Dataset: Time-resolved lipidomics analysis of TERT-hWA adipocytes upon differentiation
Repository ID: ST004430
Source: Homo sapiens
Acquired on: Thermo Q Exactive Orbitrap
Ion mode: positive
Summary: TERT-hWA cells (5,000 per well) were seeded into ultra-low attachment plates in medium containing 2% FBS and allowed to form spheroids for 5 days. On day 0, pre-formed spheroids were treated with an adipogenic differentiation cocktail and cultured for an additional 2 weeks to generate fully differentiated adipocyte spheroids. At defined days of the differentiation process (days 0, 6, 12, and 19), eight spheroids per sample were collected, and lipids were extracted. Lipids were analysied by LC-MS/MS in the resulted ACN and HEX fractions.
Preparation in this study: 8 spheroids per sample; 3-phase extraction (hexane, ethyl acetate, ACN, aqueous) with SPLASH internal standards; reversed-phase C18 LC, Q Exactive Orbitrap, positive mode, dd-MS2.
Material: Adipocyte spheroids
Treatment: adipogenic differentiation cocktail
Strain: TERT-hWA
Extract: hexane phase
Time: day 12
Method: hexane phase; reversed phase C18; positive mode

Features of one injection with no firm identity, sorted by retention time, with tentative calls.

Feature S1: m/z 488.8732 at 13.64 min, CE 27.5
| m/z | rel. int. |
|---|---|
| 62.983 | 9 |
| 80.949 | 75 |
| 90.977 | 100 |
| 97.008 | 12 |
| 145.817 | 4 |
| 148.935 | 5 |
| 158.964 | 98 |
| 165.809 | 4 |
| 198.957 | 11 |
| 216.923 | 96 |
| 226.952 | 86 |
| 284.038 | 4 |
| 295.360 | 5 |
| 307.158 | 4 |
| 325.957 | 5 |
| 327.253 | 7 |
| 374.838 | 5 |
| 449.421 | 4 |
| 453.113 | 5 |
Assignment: Likely inorganic or metal-containing ion. Confidence 0.80.

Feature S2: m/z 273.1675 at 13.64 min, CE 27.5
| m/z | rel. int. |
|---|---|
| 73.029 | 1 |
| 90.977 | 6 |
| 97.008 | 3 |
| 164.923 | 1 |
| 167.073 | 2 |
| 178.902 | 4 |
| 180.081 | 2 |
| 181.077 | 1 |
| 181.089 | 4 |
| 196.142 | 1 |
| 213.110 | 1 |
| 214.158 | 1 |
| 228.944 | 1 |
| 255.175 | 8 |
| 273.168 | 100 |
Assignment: Composition C12H26NaO5+; not identified further. This ion alone may not settle the call.

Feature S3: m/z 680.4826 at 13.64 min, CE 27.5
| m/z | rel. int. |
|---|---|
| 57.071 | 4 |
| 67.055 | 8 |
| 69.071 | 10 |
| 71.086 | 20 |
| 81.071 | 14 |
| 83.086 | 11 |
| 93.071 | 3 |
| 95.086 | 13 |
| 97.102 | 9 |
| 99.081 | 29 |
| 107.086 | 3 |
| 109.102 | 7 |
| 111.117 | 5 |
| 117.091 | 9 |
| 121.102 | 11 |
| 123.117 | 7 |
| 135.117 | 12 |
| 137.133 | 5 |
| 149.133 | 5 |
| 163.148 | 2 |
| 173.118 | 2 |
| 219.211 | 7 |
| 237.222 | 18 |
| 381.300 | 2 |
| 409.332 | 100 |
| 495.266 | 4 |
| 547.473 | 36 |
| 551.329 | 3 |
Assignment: Composition C42H67NO4P+; not identified further. This ion alone may not settle the call. The spectrum may be mixed.
